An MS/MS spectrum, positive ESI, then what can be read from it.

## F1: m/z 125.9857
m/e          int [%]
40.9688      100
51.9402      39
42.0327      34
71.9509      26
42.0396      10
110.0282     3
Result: Likely inorganic or metal-containing ion. A better scan would help confirm this. Estimated probability 0.77. Retention 52 s.

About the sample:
Organism: Aspergillus section Flavi
MS platform: Agilent Quadrupole Time-of-Flight LC/MS
Study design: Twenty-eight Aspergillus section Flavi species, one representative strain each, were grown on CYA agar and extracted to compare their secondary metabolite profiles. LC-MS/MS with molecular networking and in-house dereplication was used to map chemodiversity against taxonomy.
Material: agar culture plugs
Time: 7 days
Extract: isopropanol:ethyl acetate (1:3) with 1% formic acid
Medium: Czapek yeast agar (CYA)
Title: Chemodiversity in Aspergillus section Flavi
